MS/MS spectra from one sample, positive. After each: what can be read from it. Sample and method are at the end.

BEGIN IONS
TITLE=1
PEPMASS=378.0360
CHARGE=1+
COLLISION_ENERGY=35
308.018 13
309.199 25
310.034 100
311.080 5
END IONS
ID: Reads as inorganic or metal-containing ion. A better scan would help confirm this. Estimated probability 0.78. tR 54.3 min.

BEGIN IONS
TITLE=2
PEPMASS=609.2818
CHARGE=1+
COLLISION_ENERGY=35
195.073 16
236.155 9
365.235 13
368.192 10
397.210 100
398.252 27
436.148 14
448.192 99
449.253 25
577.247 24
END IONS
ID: Tentatively Reserpine, COC(=O)C1C2CC3c4[nH]c5cc(OC)ccc5c4CCN3CC2CC(OC(=O)c2cc(OC)c(OC)c(OC)c2)C1OC (C33H40N2O9, [M+H]+). Estimated probability 0.56. tR 54.3 min.
Peak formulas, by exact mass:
  368.192 = C15H30NO9+
  397.210 = C23H29N2O4+
  448.192 = C30H26NO3+
Ranked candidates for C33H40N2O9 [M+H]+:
  56% Reserpine, COC(=O)C1C2CC3c4[nH]c5cc(OC)ccc5c4CCN3CC2CC(OC(=O)c2cc(OC)c(OC)c(OC)c2)C1OC
  13% Methoserpidine, COC(=O)C1C2CC3c4[nH]c5ccc(OC)cc5c4CCN3CC2CC(OC(=O)c2cc(OC)c(OC)c(OC)c2)C1OC
  31% none of these

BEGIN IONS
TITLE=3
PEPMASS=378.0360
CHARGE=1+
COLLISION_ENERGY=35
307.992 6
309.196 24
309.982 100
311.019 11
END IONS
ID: Reads as inorganic or metal-containing ion. A better scan would help confirm this. Estimated probability 0.78. tR 54.3 min.

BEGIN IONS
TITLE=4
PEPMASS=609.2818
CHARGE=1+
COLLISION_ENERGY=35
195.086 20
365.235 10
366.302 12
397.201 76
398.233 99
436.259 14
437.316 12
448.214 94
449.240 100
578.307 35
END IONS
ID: Tentatively Reserpine, COC(=O)C1C2CC3c4[nH]c5cc(OC)ccc5c4CCN3CC2CC(OC(=O)c2cc(OC)c(OC)c(OC)c2)C1OC (C33H40N2O9, [M+H]+). A better scan would help confirm this. Estimated probability 0.52. tR 54.3 min.
Peak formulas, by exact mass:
  195.086 = C7H15O6+
  398.233 = C24H32NO4+
  448.214 = C27H30NO5+
Ranked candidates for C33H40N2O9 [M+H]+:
  52% Reserpine, COC(=O)C1C2CC3c4[nH]c5cc(OC)ccc5c4CCN3CC2CC(OC(=O)c2cc(OC)c(OC)c(OC)c2)C1OC
  10% Methoserpidine, COC(=O)C1C2CC3c4[nH]c5ccc(OC)cc5c4CCN3CC2CC(OC(=O)c2cc(OC)c(OC)c(OC)c2)C1OC
  38% none of these

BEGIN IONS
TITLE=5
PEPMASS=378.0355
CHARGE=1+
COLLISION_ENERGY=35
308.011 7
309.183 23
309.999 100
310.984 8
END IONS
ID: Reads as inorganic or metal-containing ion. A better scan would help confirm this. Estimated probability 0.78. tR 54.3 min.

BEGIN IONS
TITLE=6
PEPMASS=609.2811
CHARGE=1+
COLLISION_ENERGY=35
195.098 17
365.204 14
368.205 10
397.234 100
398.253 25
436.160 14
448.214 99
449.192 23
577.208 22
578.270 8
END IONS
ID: Tentatively Reserpine, COC(=O)C1C2CC3c4[nH]c5cc(OC)ccc5c4CCN3CC2CC(OC(=O)c2cc(OC)c(OC)c(OC)c2)C1OC (C33H40N2O9, [M+H]+). A better scan would help confirm this. Estimated probability 0.52. tR 54.3 min.
Peak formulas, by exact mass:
  195.098 = C6H15N2O5+
  368.205 = C19H30NO6+
  436.160 = C21H26NO9+
  448.214 = C27H30NO5+
Ranked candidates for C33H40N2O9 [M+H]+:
  52% Reserpine, COC(=O)C1C2CC3c4[nH]c5cc(OC)ccc5c4CCN3CC2CC(OC(=O)c2cc(OC)c(OC)c(OC)c2)C1OC
  10% Methoserpidine, COC(=O)C1C2CC3c4[nH]c5ccc(OC)cc5c4CCN3CC2CC(OC(=O)c2cc(OC)c(OC)c(OC)c2)C1OC
  38% none of these

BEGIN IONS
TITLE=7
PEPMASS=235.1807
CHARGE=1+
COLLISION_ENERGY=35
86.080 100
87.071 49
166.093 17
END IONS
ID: Tentative composition C14H23N2O+. A better scan would help confirm this. Much of the strong signal is not assigned to this ion. tR 54.4 min.

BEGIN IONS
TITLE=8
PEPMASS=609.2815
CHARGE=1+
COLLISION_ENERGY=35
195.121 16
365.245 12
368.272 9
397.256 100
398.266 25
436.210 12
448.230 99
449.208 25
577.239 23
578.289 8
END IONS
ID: Tentative composition C33H41N2O9+. A better scan would help confirm this. Estimated probability 0.83. tR 54.4 min.
Peak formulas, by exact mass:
  195.121 = C8H19O5+
  436.210 = C26H30NO5+

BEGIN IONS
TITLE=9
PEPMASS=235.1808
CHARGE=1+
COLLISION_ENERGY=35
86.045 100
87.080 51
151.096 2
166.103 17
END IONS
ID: Tentative composition C14H23N2O+. A better scan would help confirm this. Much of the strong signal is not assigned to this ion. tR 54.4 min.

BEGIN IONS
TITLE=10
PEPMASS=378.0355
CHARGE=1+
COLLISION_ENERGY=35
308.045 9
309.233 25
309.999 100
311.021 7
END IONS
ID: Reads as inorganic or metal-containing ion. A better scan would help confirm this. Estimated probability 0.78. tR 54.4 min.

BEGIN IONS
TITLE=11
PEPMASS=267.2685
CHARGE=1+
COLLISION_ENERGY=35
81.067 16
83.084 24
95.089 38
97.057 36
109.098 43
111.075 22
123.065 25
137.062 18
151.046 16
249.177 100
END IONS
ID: Tentative composition C18H35O+. This spectrum alone may not be enough to confirm it. Much of the strong signal is not assigned to this ion. tR 54.4 min.

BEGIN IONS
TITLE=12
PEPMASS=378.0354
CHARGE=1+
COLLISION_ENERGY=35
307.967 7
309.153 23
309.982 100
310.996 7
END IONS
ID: Reads as inorganic or metal-containing ion. A better scan would help confirm this. Estimated probability 0.78. tR 54.4 min.

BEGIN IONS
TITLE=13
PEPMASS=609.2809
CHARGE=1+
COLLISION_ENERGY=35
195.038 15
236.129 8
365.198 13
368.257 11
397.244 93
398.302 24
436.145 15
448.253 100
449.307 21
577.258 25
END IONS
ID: Tentative composition C33H41N2O9+. A better scan would help confirm this. tR 54.4 min.

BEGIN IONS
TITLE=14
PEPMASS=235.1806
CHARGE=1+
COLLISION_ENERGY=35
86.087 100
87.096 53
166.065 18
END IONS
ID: Tentative composition C14H23N2O+. A better scan would help confirm this. Much of the strong signal is not assigned to this ion. tR 54.4 min.

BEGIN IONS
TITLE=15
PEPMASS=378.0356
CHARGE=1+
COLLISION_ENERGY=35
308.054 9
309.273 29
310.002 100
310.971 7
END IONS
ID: Reads as inorganic or metal-containing ion. A better scan would help confirm this. Estimated probability 0.78. tR 54.5 min.

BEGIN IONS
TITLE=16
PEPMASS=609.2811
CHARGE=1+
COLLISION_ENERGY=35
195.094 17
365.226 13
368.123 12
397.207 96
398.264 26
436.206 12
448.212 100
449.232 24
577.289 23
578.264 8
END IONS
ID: Tentatively Reserpine, COC(=O)C1C2CC3c4[nH]c5cc(OC)ccc5c4CCN3CC2CC(OC(=O)c2cc(OC)c(OC)c(OC)c2)C1OC (C33H40N2O9, [M+H]+). Estimated probability 0.56. tR 54.5 min.
Peak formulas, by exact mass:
  448.212 = C27H30NO5+
Ranked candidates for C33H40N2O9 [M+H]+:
  56% Reserpine, COC(=O)C1C2CC3c4[nH]c5cc(OC)ccc5c4CCN3CC2CC(OC(=O)c2cc(OC)c(OC)c(OC)c2)C1OC
  44% none of these

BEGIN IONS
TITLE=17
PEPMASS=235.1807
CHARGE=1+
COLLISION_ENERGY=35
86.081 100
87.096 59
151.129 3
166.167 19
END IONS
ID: Tentative composition C14H23N2O+. A better scan would help confirm this. Much of the strong signal is not assigned to this ion. tR 54.5 min.

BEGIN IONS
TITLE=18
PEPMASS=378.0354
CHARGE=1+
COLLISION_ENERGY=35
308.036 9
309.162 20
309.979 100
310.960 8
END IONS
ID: Reads as inorganic or metal-containing ion. Estimated probability 0.80. tR 54.5 min.

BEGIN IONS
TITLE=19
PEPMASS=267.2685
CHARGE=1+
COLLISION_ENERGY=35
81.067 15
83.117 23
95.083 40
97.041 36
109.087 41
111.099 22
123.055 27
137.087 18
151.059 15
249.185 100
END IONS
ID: Tentative composition C18H35O+. This spectrum alone may not be enough to confirm it. Much of the strong signal is not assigned to this ion. tR 54.5 min.

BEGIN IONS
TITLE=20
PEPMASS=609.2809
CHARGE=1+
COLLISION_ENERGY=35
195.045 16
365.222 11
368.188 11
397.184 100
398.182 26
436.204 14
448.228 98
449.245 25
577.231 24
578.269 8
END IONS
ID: Tentatively Reserpine, COC(=O)C1C2CC3c4[nH]c5cc(OC)ccc5c4CCN3CC2CC(OC(=O)c2cc(OC)c(OC)c(OC)c2)C1OC (C33H40N2O9, [M+H]+). A better scan would help confirm this. Estimated probability 0.52. tR 54.5 min.
Peak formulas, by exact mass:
  195.045 = C13H7O2+
  365.222 = C23H29N2O2+
  398.182 = C19H28NO8+
  448.228 = C31H30NO2+
Ranked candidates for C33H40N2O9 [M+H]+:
  52% Reserpine, COC(=O)C1C2CC3c4[nH]c5cc(OC)ccc5c4CCN3CC2CC(OC(=O)c2cc(OC)c(OC)c(OC)c2)C1OC
  15% Methoserpidine, COC(=O)C1C2CC3c4[nH]c5ccc(OC)cc5c4CCN3CC2CC(OC(=O)c2cc(OC)c(OC)c(OC)c2)C1OC
  33% none of these

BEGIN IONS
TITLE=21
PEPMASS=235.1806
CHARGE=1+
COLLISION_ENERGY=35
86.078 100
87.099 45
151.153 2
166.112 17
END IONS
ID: Tentative composition C14H23N2O+. Much of the strong signal is not assigned to this ion. tR 54.5 min.

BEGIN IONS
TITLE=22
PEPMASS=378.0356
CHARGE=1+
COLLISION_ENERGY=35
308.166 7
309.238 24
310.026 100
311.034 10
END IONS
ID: Reads as inorganic or metal-containing ion. A better scan would help confirm this. Estimated probability 0.78. tR 54.5 min.

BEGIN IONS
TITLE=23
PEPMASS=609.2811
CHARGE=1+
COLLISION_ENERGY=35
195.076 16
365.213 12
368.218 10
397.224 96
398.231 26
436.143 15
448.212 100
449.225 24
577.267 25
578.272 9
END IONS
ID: Tentatively Reserpine, COC(=O)C1C2CC3c4[nH]c5cc(OC)ccc5c4CCN3CC2CC(OC(=O)c2cc(OC)c(OC)c(OC)c2)C1OC (C33H40N2O9, [M+H]+). A better scan would help confirm this. Estimated probability 0.58. tR 54.5 min.
Peak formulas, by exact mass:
  195.076 = C9H11N2O3+
  365.213 = C24H29O3+
  398.231 = C24H32NO4+
  436.143 = C24H22NO7+
  448.212 = C27H30NO5+
Ranked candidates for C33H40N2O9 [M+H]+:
  58% Reserpine, COC(=O)C1C2CC3c4[nH]c5cc(OC)ccc5c4CCN3CC2CC(OC(=O)c2cc(OC)c(OC)c(OC)c2)C1OC
  16% Methoserpidine, COC(=O)C1C2CC3c4[nH]c5ccc(OC)cc5c4CCN3CC2CC(OC(=O)c2cc(OC)c(OC)c(OC)c2)C1OC
  26% none of these

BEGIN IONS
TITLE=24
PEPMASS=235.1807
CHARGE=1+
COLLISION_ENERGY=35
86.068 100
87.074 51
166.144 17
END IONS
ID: Tentative composition C14H23N2O+. A better scan would help confirm this. Much of the strong signal is not assigned to this ion. tR 54.5 min.

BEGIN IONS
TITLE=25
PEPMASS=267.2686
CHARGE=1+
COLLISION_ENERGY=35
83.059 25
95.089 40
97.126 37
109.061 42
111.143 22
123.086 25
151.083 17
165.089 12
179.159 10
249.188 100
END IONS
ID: Tentative composition C18H35O+. This spectrum alone may not be enough to confirm it. Much of the strong signal is not assigned to this ion. tR 54.6 min.

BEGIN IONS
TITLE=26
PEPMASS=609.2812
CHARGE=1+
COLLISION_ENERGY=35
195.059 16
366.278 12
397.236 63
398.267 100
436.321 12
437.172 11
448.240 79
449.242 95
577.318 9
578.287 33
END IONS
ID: Tentative composition C33H41N2O9+. A better scan would help confirm this. Estimated probability 0.88. tR 54.6 min.
Peak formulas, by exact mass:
  366.278 = C25H36NO+
  437.172 = C24H25N2O6+
  449.242 = C27H33N2O4+

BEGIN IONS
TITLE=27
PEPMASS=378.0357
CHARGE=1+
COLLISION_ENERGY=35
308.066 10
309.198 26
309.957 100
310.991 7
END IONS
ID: Reads as inorganic or metal-containing ion. A better scan would help confirm this. Estimated probability 0.78. tR 54.6 min.

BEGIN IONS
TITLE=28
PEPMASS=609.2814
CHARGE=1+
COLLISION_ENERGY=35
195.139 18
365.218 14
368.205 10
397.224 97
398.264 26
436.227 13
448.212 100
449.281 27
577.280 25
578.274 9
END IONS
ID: Tentatively Reserpine, COC(=O)C1C2CC3c4[nH]c5cc(OC)ccc5c4CCN3CC2CC(OC(=O)c2cc(OC)c(OC)c(OC)c2)C1OC (C33H40N2O9, [M+H]+). A better scan would help confirm this. Estimated probability 0.58. tR 54.6 min.
Peak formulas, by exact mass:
  195.139 = C12H19O2+
  365.218 = C17H33O8+
  368.205 = C19H30NO6+
  436.227 = C30H30NO2+
  448.212 = C27H30NO5+
  449.281 = C28H37N2O3+
Ranked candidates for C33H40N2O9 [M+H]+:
  58% Reserpine, COC(=O)C1C2CC3c4[nH]c5cc(OC)ccc5c4CCN3CC2CC(OC(=O)c2cc(OC)c(OC)c(OC)c2)C1OC
  16% Methoserpidine, COC(=O)C1C2CC3c4[nH]c5ccc(OC)cc5c4CCN3CC2CC(OC(=O)c2cc(OC)c(OC)c(OC)c2)C1OC
  26% none of these

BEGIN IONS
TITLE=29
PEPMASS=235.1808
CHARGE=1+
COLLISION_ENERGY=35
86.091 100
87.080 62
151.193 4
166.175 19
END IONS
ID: Tentative composition C14H23N2O+. A better scan would help confirm this. Much of the strong signal is not assigned to this ion. tR 54.6 min.

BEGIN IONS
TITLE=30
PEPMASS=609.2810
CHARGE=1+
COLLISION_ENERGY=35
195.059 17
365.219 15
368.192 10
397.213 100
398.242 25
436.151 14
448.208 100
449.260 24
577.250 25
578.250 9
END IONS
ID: Tentatively Reserpine, COC(=O)C1C2CC3c4[nH]c5cc(OC)ccc5c4CCN3CC2CC(OC(=O)c2cc(OC)c(OC)c(OC)c2)C1OC (C33H40N2O9, [M+H]+). Estimated probability 0.56. tR 54.6 min.
Peak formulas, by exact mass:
  195.059 = C5H11N2O6+
  368.192 = C15H30NO9+
  577.250 = C32H37N2O8+ (loss of CH4O)
Ranked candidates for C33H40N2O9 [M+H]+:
  56% Reserpine, COC(=O)C1C2CC3c4[nH]c5cc(OC)ccc5c4CCN3CC2CC(OC(=O)c2cc(OC)c(OC)c(OC)c2)C1OC
  19% Methoserpidine, COC(=O)C1C2CC3c4[nH]c5ccc(OC)cc5c4CCN3CC2CC(OC(=O)c2cc(OC)c(OC)c(OC)c2)C1OC
  25% none of these

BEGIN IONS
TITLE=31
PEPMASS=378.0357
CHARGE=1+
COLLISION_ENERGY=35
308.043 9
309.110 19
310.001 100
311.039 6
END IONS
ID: Reads as inorganic or metal-containing ion. A better scan would help confirm this. Estimated probability 0.78. tR 54.6 min.

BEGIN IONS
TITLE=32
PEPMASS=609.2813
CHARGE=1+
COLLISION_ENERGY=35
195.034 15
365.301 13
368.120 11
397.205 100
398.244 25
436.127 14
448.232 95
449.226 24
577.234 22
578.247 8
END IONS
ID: Tentatively Reserpine, COC(=O)C1C2CC3c4[nH]c5cc(OC)ccc5c4CCN3CC2CC(OC(=O)c2cc(OC)c(OC)c(OC)c2)C1OC (C33H40N2O9, [M+H]+). Estimated probability 0.56. tR 54.7 min.
Peak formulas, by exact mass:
  448.232 = C24H34NO7+
Ranked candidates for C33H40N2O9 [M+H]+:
  56% Reserpine, COC(=O)C1C2CC3c4[nH]c5cc(OC)ccc5c4CCN3CC2CC(OC(=O)c2cc(OC)c(OC)c(OC)c2)C1OC
  22% Methoserpidine, COC(=O)C1C2CC3c4[nH]c5ccc(OC)cc5c4CCN3CC2CC(OC(=O)c2cc(OC)c(OC)c(OC)c2)C1OC
  22% none of these

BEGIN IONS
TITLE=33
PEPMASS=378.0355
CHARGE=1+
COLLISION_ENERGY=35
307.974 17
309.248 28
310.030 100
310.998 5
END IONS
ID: Reads as inorganic or metal-containing ion. A better scan would help confirm this. Estimated probability 0.78. tR 54.7 min.

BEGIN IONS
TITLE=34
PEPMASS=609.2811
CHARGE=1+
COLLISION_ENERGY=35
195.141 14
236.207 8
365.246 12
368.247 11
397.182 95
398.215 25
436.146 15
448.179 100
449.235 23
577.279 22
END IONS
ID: Tentatively Reserpine, COC(=O)C1C2CC3c4[nH]c5cc(OC)ccc5c4CCN3CC2CC(OC(=O)c2cc(OC)c(OC)c(OC)c2)C1OC (C33H40N2O9, [M+H]+). A better scan would help confirm this. Estimated probability 0.52. tR 54.7 min.
Peak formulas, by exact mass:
  397.182 = C27H25O3+
  448.179 = C26H26NO6+
  449.235 = C28H33O5+
Ranked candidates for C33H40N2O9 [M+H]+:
  52% Reserpine, COC(=O)C1C2CC3c4[nH]c5cc(OC)ccc5c4CCN3CC2CC(OC(=O)c2cc(OC)c(OC)c(OC)c2)C1OC
  17% Methoserpidine, COC(=O)C1C2CC3c4[nH]c5ccc(OC)cc5c4CCN3CC2CC(OC(=O)c2cc(OC)c(OC)c(OC)c2)C1OC
  31% none of these

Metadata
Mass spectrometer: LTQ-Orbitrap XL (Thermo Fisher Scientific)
Sample metadata: blank or medium control
Study: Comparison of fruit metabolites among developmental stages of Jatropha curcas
